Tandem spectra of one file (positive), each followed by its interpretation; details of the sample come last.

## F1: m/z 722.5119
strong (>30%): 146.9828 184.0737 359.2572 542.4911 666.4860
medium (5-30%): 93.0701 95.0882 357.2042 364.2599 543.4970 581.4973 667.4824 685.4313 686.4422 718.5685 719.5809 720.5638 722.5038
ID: Best ion formula, uncertain: C41H73NO7P+. RT 12.6 min.

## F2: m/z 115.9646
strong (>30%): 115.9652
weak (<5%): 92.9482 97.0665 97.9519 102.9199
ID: Likely inorganic or metal-containing ion. A better scan would help confirm this. Confidence 0.72. RT 12.6 min.

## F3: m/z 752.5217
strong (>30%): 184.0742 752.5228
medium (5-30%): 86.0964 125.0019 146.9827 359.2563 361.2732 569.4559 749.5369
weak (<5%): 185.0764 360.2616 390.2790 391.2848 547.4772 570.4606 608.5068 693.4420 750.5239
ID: C42H75NO8P+; most likely C42H74NO8P as [M+H]+. No structure assigned. Class: Glycerophospholipids. A better scan would help confirm this. Confidence 0.78. RT 12.7 min.
Annotated peaks: 86.0964 C5H12N+ | 184.0742 C5H15NO4P+ | 361.2732 C23H37O3+ | 752.5228 C42H75NO8P+ (precursor)

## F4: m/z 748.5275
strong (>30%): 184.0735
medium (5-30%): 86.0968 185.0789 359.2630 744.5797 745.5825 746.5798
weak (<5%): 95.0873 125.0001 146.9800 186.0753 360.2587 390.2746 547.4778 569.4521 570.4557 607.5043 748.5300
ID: C43H75NO7P+; most likely C43H74NO7P as [M+H]+. No structure assigned. Class: Glycerophospholipids. Confidence 0.82. RT 12.7 min.
Annotated peaks: 86.0968 C5H12N+ | 184.0735 C5H15NO4P+ | 359.2630 C26H33N+• | 748.5300 C43H75NO7P+ (precursor)

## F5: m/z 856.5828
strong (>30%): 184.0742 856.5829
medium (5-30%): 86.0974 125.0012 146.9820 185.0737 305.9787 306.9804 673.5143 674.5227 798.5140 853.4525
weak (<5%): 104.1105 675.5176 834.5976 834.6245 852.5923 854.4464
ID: C50H83NO8P+; most likely C50H82NO8P as [M+H]+. No structure assigned. Class: Glycerophospholipids. Confidence 0.71. RT 12.7 min.
Annotated peaks: 86.0974 C5H12N+ | 125.0012 C2H6O4P+ | 184.0742 C5H15NO4P+ | 798.5140 C46H73NO8P+ (C4H10 lost) | 856.5829 C50H83NO8P+ (precursor)

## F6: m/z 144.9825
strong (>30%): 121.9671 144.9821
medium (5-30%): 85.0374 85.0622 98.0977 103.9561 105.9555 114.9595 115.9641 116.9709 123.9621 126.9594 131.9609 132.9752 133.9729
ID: Likely inorganic or metal-containing ion. Confidence 0.80. RT 12.7 min.

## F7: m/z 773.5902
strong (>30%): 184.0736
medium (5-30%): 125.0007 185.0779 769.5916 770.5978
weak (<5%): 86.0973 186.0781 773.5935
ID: Best ion formula, uncertain: C43H83NO8P+. RT 12.8 min.

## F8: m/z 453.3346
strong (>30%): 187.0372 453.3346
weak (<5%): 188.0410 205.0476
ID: Best ion formula, uncertain: C28H46NaO3+. Confidence 0.58. RT 12.8 min.
Annotated peaks: 187.0372 C9H8NaO3+ | 453.3346 C28H46NaO3+ (precursor)
Possible structures for C28H46O3 [M+Na]+ (probability): Cc1c(O)cc2c(c1C=O)OC(C)(CCCC(C)CCCC(C)CCCC(C)C)CC2: 11% | Cc1cc(O)c(C=O)c2c1OC(C)(CCCC(C)CCCC(C)CCCC(C)C)CC2: 10% | CC(=O)c1c(O)ccc2c1OC(C)(CCCC(C)CCCC(C)CCCC(C)C)CC2: 6% | CC(=O)c1cc2c(cc1O)OC(C)(CCCC(C)CCCC(C)CCCC(C)C)CC2: 4% | other: 69%

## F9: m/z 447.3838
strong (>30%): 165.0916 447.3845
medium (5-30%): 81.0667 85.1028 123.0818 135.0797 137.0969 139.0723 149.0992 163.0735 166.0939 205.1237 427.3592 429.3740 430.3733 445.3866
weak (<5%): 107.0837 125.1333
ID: C29H51O3+; most likely C29H50O3 as [M+H]+. No structure assigned. Class: Prenol lipids. Confidence 0.80. RT 12.8 min.
Annotated peaks: 123.0818 C8H11O+ | 125.1333 C9H17+ | 135.0797 C9H11O+ | 137.0969 C9H13O+ | 165.0916 C10H13O2+ | 205.1237 C13H17O2+ | 429.3740 C29H49O2+ (H2O lost) | 447.3845 C29H51O3+ (precursor)
Possible structures for C29H50O3 [M+H]+ (probability): Cc1c(C)c2c(c(C)c1O)CCC(C)(CCCC(C)CC(O)CC(C)CCCC(C)C)O2: 19% | Cc1c(C)c2c(c(C)c1O)CCC(C)(CCCC(C)CCCC(C)CCC(O)C(C)C)O2: 9% | Cc1c(C)c2c(c(C)c1O)CCC(C)(CCCC(C)CCCC(C)CCCC(C)(C)O)O2: 8% | 13-hydroxy-alpha-tocopherol, Cc1c(C)c2c(c(C)c1O)CCC(C)(CCCC(C)CCCC(C)CCCC(C)CO)O2: 6% | Cc1c(C)c2c(c(C)c1O)CCC(C)(CCCCCCCCCCCCCCCCO)O2: 5% | other: 53%

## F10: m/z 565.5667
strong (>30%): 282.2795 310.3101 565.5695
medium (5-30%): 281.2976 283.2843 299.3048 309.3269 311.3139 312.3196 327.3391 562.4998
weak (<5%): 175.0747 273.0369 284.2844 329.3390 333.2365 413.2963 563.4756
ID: Likely N-[2-(hexadecanoylamino)ethyl]octadecanamide, CCCCCCCCCCCCCCCCCC(=O)NCCNC(=O)CCCCCCCCCCCCCCC or a close isomer (C36H72N2O2, [M+H]+). Confidence 0.72. RT 13.0 min.
Annotated peaks: 281.2976 C18H37N2+ | 282.2795 C18H36NO+ | 299.3048 C18H39N2O+ | 309.3269 C20H41N2+ | 310.3101 C20H40NO+ | 327.3391 C20H43N2O+ | 565.5695 C36H73N2O2+ (precursor)
Possible structures for C36H72N2O2 [M+H]+ (probability): N-[2-(hexadecanoylamino)ethyl]octadecanamide, CCCCCCCCCCCCCCCCCC(=O)NCCNC(=O)CCCCCCCCCCCCCCC: 72% | other: 28%

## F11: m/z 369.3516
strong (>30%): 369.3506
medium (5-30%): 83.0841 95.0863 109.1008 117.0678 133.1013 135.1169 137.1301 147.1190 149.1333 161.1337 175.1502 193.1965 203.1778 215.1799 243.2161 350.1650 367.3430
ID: The ion is C27H45+. RT 13.0 min.

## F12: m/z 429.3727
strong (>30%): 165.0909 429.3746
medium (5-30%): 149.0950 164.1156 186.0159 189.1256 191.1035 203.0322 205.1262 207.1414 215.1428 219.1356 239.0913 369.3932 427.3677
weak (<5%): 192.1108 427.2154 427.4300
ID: Best ion formula, uncertain: C29H49O2+. Confidence 0.90. RT 13.1 min.
Annotated peaks: 165.0909 C10H13O2+ | 215.1428 C15H19O+ | 429.3746 C29H49O2+ (precursor)

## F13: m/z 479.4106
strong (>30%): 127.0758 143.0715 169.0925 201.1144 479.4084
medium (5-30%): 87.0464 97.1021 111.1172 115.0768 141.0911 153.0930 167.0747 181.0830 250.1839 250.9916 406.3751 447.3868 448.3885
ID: Best ion formula, uncertain: C30H55O4+. Confidence 0.59. RT 13.2 min.
Annotated peaks: 97.1021 C7H13+ | 111.1172 C8H15+ | 115.0768 C6H11O2+ | 127.0758 C7H11O2+ | 141.0911 C8H13O2+ | 143.0715 C7H11O3+ | 447.3868 C29H51O3+ (CH4O lost) | 479.4084 C30H55O4+ (precursor)

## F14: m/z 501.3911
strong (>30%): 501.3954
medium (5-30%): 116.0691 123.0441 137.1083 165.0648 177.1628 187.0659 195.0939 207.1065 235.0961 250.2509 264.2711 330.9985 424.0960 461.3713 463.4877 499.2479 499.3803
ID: By mass alone: 137.1083 C8H13N2+. RT 13.2 min.

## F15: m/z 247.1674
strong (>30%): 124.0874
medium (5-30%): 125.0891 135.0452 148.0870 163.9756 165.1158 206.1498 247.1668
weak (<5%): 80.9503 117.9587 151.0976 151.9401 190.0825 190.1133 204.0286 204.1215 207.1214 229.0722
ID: Best ion formula, uncertain: C12H19N6+. A better scan would help confirm this. Confidence 0.90. RT 13.2 min.
Annotated peaks: 124.0874 C6H10N3+ | 148.0870 C8H10N3+ (C4H9N3 lost) | 151.0976 C7H11N4+ (C5H8N2 lost) | 247.1668 C12H19N6+ (precursor)

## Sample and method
Organism: Homo sapiens
Mass spectrometer: maXis 4G
Preparation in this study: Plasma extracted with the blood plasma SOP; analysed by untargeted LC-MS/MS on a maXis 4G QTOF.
Clinical group: healthy
Material: blood plasma
Study: Nobel twin study blood plasma
Keywords: blood, serum, twins, NAFLD, Cirrhosis
